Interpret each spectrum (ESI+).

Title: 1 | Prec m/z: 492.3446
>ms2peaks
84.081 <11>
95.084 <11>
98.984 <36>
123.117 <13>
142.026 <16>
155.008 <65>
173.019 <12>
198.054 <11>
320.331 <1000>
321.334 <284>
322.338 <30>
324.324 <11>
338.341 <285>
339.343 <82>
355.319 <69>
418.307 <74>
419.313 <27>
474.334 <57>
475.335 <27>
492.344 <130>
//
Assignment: Likely the lipid LPE O-20:2 (C25H50NO6P, [M+H]+). (p = 0.88). Retention 7.9 min.
Annotated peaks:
492.344 = precursor
474.334 = C25H49NO5P+
418.307 = C22H45NO4P+
355.319 = C22H43O3+
338.341 = C22H44NO+
320.331 = C22H42N+

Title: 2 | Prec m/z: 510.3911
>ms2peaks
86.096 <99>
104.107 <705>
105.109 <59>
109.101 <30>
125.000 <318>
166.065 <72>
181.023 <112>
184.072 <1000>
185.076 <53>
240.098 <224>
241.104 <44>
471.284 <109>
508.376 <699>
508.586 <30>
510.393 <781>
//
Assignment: Likely formula C26H56NO6P ([M+H]+, ion C26H57NO6P+). (p = 0.98). Retention 7.9 min.
Annotated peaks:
510.393 = precursor
240.098 = C8H19NO5P+
184.072 = C5H15NO4P+
125.000 = C2H6O4P+
104.107 = C5H14NO+
86.096 = C5H12N+

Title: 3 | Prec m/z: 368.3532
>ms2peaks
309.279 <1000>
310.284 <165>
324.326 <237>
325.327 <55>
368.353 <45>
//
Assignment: Tentative composition C23H46NO2+. A better scan would help confirm this. Retention 7.9 min.

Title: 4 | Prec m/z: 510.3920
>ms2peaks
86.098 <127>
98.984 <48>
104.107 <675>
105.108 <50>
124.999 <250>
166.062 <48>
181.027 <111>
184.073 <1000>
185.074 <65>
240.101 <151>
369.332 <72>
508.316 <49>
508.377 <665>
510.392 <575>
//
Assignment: Likely formula C26H56NO6P ([M+H]+, ion C26H57NO6P+). (p = 0.98). Retention 8.0 min.
Annotated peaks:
510.392 = precursor
184.073 = C5H15NO4P+
166.062 = C5H13NO3P+
124.999 = C2H6O4P+
104.107 = C5H14NO+
98.984 = H4O4P+

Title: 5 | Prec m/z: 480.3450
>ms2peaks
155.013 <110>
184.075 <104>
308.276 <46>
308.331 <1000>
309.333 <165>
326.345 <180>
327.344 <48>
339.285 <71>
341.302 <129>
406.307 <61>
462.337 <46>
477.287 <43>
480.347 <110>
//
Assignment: Likely the lipid LPE O-19:1 (C24H50NO6P, [M+H]+). A better scan would help confirm this. (p = 0.76). Retention 8.0 min.
Annotated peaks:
480.347 = precursor
406.307 = C21H45NO4P+
308.331 = C21H42N+

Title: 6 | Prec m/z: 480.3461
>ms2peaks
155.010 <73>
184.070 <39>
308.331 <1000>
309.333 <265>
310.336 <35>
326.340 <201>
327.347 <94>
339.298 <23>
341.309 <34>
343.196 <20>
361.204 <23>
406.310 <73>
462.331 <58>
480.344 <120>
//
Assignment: Likely formula C24H50NO6P ([M+H]+, ion C24H51NO6P+). (p = 0.97). Retention 8.1 min.
Candidates, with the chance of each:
CCCCCCCCCCCCCCC=CC(C[N+](C)(C)C)OP(=O)(O)OCC(O)CO as [M+H]+: 0.05
CCCCCCCCC=CCCCCCCCCCNCCOP(=O)(O)OCC(O)CO as [M+H]+ (in silico): 0.05
something else: 0.90
Annotated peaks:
480.344 = precursor
326.340 = C21H44NO+
308.331 = C21H42N+
155.010 = C3H8O5P+

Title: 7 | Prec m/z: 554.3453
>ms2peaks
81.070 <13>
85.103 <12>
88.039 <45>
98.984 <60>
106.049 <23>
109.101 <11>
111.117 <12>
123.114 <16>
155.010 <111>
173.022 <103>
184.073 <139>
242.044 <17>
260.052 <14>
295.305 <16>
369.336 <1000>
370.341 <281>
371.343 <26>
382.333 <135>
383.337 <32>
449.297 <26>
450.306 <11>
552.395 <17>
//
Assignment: Likely the lipid LPS 20:0 (C26H52NO9P, [M+H]+). (p = 0.78). Retention 8.2 min.
Annotated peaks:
369.336 = C23H45O3+
184.073 = C5H15NO4P+
155.010 = C3H8O5P+
98.984 = H4O4P+
88.039 = C3H6NO2+

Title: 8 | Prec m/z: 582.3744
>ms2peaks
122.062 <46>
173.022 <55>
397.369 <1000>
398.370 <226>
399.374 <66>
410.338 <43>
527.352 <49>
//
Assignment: Tentative composition C28H57NO9P+. A better scan would help confirm this. Retention 8.7 min.

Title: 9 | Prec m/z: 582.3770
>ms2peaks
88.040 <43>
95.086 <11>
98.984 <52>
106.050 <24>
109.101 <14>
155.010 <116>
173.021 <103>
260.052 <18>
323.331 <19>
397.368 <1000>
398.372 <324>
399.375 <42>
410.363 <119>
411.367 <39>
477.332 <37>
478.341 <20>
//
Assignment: A weak lead: LPS 22:0, C28H56NO9P, [M+H]+. (p = 0.69). Retention 8.8 min.
Annotated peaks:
410.363 = C25H48NO3+
397.368 = C25H49O3+
173.021 = C3H10O6P+
155.010 = C3H8O5P+
98.984 = H4O4P+
88.040 = C3H6NO2+

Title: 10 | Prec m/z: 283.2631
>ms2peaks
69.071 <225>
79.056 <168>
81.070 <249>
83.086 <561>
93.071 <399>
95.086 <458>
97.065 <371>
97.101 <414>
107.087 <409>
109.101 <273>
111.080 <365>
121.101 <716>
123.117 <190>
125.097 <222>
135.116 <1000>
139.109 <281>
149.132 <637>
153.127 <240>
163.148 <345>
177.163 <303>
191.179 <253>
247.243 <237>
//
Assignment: Likely formula C18H34O2 ([M+H]+, ion C18H35O2+). Likely class: Fatty Acyls. (p = 0.86). Retention 9.0 min.
Annotated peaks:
153.127 = C10H17O+
149.132 = C11H17+
135.116 = C10H15+
123.117 = C9H15+
121.101 = C9H13+
111.080 = C7H11O+
109.101 = C8H13+
97.101 = C7H13+
97.065 = C6H9O+
95.086 = C7H11+
83.086 = C6H11+
81.070 = C6H9+

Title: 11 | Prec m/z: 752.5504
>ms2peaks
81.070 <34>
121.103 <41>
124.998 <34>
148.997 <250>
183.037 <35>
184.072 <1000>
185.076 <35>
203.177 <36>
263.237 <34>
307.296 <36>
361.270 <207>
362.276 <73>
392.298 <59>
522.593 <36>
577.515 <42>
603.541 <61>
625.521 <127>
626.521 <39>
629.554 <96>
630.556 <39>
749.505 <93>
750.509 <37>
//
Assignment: Tentative composition C43H77NO7P+. What was isolated is the M+2 isotope of that ion. (p = 0.50). Retention 9.4 min.

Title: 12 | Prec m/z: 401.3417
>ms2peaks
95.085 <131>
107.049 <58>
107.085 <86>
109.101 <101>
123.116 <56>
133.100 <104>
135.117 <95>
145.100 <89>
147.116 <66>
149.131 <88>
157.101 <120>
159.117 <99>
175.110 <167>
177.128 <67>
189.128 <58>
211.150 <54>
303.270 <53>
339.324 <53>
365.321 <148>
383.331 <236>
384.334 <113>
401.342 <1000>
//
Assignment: Likely formula C27H44O2 ([M+H]+, ion C27H45O2+). (p = 0.84). Retention 9.5 min.
Candidates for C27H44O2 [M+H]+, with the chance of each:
7-Oxocholesterol, CC(C)CCCC(C)C1CCC2C3C(=O)C=C4CC(O)CCC4(C)C3CCC12C: 0.30
alfacalcidol, C=C1C(=CC=C2CCCC3(C)C2CCC3C(C)CCCC(C)C)CC(O)CC1O: 0.08
CC(C)CCCC(C)C1CCC2C3C(C=O)=C4CC(O)CCC4(C)C3CCC12C: 0.05
CC(C)CCCC(C)C1CC(O)C2C3CC=C4CC(=O)CCC4(C)C3CCC12C: 0.05
CCCCCCCCC1CCC2C3C(=O)C=C4CC(O)CCC4(C)C3CCC12C: 0.05
something else: 0.47
Annotated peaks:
401.342 = precursor
383.331 = C27H43O+
365.321 = C27H41+
177.128 = C12H17O+
159.117 = C12H15+
157.101 = C12H13+
149.131 = C11H17+
147.116 = C11H15+
145.100 = C11H13+
135.117 = C10H15+
133.100 = C10H13+
123.116 = C9H15+
109.101 = C8H13+
107.085 = C8H11+
107.049 = C7H7O+
95.085 = C7H11+

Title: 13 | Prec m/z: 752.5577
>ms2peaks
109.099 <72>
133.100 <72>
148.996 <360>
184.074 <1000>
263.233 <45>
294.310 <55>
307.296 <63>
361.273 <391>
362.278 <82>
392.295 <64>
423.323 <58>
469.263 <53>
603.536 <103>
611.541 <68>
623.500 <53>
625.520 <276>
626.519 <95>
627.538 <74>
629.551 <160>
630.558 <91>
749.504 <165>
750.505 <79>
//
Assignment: Tentative composition C43H79NO7P+. Retention 9.5 min.

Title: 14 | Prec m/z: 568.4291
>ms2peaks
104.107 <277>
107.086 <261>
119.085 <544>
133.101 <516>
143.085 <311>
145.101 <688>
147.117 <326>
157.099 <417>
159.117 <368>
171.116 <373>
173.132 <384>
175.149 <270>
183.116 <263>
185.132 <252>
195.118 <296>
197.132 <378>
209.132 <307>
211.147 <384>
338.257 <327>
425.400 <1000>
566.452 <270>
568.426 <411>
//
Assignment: Low-mass fragments fit 173.132 C13H17+, 171.116 C13H15+, 159.117 C12H15+, 147.117 C11H15+, 145.101 C11H13+, 143.085 C11H11+, 133.101 C10H13+, 119.085 C9H11+, 107.086 C8H11+, 104.107 C5H14NO+. Retention 9.7 min.

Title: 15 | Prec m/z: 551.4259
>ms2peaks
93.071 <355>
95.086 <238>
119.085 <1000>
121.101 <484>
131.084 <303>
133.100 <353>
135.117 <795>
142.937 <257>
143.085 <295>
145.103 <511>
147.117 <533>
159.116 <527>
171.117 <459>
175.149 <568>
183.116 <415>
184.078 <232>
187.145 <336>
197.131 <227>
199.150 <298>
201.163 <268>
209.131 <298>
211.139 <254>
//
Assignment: Tentative composition C40H55O+. (p = 0.87). Retention 9.7 min.
Annotated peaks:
209.131 = C16H17+
201.163 = C15H21+
197.131 = C15H17+
183.116 = C14H15+
175.149 = C13H19+
159.116 = C12H15+
147.117 = C11H15+
143.085 = C11H11+
135.117 = C10H15+
133.100 = C10H13+
131.084 = C10H11+
121.101 = C9H13+
119.085 = C9H11+
95.086 = C7H11+

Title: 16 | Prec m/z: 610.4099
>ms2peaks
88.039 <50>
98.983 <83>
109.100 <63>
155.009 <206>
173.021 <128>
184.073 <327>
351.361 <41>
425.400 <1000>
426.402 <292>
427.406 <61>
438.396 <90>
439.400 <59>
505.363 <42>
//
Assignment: Composition C30H61NO9P+; not identified further. Retention 9.8 min.

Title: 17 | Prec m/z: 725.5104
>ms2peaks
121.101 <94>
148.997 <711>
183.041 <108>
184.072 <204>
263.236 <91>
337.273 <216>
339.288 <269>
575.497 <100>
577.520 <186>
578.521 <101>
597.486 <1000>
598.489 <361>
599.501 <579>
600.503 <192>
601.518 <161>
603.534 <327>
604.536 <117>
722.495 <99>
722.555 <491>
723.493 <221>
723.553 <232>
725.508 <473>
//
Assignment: [M+H]+ of C41H73O8P; probably CCCCCC=CCC=CCCCCCCCC(=O)OCC(COP(=O)(O)OCC)OC(=O)CCCCCCCC=CCC=CCCCCC or a near isomer. This ion alone may not settle the call. (p = 0.87). Retention 10.4 min.
Annotated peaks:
725.508 = precursor
603.534 = C39H71O4+
601.518 = C39H69O4+
599.501 = C39H67O4+
597.486 = C39H65O4+
339.288 = C21H39O3+
337.273 = C21H37O3+
263.236 = C18H31O+
184.072 = C9H12O4+•
183.041 = C5H12O5P+
121.101 = C9H13+

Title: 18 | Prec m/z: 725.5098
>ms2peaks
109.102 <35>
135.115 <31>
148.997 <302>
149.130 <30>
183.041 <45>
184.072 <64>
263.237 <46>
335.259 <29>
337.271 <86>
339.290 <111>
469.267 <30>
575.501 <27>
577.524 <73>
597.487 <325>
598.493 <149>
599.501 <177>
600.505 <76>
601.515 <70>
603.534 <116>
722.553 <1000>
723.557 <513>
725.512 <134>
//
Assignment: Tentative composition C41H74O8P+. This ion alone may not settle the call. Much of the strong signal is not assigned to this ion. Retention 10.4 min.

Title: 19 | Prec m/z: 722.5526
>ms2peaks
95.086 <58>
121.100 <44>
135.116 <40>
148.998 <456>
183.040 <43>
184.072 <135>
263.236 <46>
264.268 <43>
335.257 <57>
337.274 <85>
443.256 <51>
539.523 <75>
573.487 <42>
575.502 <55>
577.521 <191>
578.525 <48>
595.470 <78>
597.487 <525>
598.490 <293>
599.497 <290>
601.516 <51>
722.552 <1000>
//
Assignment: Likely the lipid HexCer 34:1;O2 (C40H77NO8, [M+Na]+). This ion alone may not settle the call. (p = 0.80). Retention 10.5 min.
Annotated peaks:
722.552 = precursor
599.497 = C37H68NaO4+
597.487 = C39H65O4+
575.502 = C37H67O4+
573.487 = C37H65O4+
337.274 = C21H37O3+
335.257 = C21H35O3+
264.268 = C18H34N+
263.236 = C18H31O+
135.116 = C10H15+
121.100 = C9H13+
95.086 = C7H11+

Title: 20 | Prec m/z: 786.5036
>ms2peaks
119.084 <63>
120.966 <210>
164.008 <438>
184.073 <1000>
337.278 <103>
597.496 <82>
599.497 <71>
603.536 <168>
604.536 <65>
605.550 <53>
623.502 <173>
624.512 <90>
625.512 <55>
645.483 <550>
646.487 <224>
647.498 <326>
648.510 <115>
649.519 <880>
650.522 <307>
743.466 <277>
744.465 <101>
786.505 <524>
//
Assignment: Tentative composition C43H74NNaO8P+. (p = 0.52). Retention 10.6 min.
Annotated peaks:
786.505 = precursor
744.465 = C41H70NaO8P+•
649.519 = C39H72NO4P+•
645.483 = C41H66NaO4+
625.512 = C39H70NaO4+
605.550 = C39H73O4+
603.536 = C42H69NO+•
599.497 = C37H68NaO4+
164.008 = C2H8NNaO4P+

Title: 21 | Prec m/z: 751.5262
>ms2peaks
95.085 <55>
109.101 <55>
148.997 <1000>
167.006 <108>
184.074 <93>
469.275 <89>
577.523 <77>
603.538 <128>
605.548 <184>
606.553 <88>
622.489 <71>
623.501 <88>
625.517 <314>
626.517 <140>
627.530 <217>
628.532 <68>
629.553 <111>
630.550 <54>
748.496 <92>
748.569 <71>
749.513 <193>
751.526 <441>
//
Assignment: Likely formula C41H77O8P ([M+Na]+, ion C41H77NaO8P+). (p = 0.94). Retention 10.6 min.
Candidates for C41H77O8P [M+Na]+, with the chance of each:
CCCCCCCCC=CCCCCCCCC(=O)OCC(COP(=O)(O)OCC)OC(=O)CCCCCCCC=CCCCCCCCC: 0.30
CCCCCCCCC=CCCCCCCCC(=O)OCC(COP(=O)(OC)OC)OC(=O)CCCCCCCC=CCCCCCCCC: 0.07
something else: 0.63
Annotated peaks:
751.526 = precursor
627.530 = C39H72NaO4+
148.997 = C2H7NaO4P+
109.101 = C8H13+
95.085 = C7H11+

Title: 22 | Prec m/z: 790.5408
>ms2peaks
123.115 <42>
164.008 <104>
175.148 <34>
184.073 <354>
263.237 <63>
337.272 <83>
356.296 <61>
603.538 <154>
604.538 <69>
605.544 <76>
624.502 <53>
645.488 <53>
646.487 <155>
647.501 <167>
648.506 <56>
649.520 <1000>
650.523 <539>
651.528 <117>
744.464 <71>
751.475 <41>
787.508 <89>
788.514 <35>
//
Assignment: Composition C45H77NO8P+; not identified further. A better scan would help confirm this. Retention 10.6 min.

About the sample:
Source given for the study: food metagenome
Instrument: maXis
Material: lizard
Food type: Lizard
Extract: ethanol
Setting: food
Method: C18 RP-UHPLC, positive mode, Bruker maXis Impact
Data set: GFOP - Food subset - Ion Identity Networking
Tags: GFOP, Food, FoodOmics, untargeted metabolomics
